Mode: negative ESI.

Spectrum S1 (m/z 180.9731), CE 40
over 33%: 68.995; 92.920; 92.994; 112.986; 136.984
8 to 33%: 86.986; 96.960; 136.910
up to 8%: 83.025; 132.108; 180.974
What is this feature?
Reads as inorganic or metal-containing ion. (p = 0.80). Observed at 9.1 min.

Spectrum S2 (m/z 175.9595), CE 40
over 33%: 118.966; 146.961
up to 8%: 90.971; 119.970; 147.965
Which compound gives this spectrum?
Reads as inorganic or metal-containing ion. (p = 0.80) The spectrum may be mixed. Observed at 9.1 min.

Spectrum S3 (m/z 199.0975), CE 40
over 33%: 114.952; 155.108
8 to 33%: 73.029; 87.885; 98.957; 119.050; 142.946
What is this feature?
Neutral losses: CO2 to 155.108. Observed at 9.1 min.

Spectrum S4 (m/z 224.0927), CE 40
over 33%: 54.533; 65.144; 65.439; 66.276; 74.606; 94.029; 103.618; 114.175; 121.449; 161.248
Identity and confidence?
Ion formula C11H14NO4-; adduct and structure open. A better scan would help confirm this. Some main peaks are unassigned, so the spectrum may be mixed. Observed at 9.1 min.

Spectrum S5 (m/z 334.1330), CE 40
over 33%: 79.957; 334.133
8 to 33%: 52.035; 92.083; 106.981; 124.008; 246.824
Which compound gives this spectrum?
Ion formula probably C14H24NO6S-. (p = 0.71). Observed at 9.1 min.
Fragment ions: 106.981 = C2H3O3S-; 124.008 = C2H6NO3S-; 334.133 = C14H24NO6S- (precursor)

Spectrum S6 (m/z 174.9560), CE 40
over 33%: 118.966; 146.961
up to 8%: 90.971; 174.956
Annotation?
Reads as calcium adduct ion (CaC3H3O6-). (p = 0.89). Observed at 9.1 min.

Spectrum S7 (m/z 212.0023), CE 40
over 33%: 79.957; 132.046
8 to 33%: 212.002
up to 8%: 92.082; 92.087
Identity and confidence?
[M-H]- of C8H7NO4S; a weak lead is Indoxyl sulfate, O=S(=O)(O)Oc1c[nH]c2ccccc12 or something close to it. Likely class: Organic sulfuric acids and derivatives. (p = 0.60). Observed at 9.1 min.
Fragment ions: 132.046 = C8H6NO- loss of SO3; 212.002 = C8H6NO4S- (precursor)
Candidates for C8H7NO4S [M-H]-, with the chance of each: Indoxyl sulfate, O=S(=O)(O)Oc1c[nH]c2ccccc12 (10%); 1H-indol-7-yl hydrogen sulfate, O=S(=O)(O)Oc1cccc2cc[nH]c12 (10%); O=S(=O)(O)Oc1ccc2[nH]ccc2c1 (in silico) (4%); none of these (76%)

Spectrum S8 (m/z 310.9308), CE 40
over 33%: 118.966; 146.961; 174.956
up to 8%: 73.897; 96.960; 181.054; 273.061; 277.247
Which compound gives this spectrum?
Reads as inorganic or metal-containing ion. (p = 0.80). Observed at 9.2 min.

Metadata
Species: Canis lupus familiaris
Acquired on: Thermo Q Exactive Orbitrap
Material: serum
Sample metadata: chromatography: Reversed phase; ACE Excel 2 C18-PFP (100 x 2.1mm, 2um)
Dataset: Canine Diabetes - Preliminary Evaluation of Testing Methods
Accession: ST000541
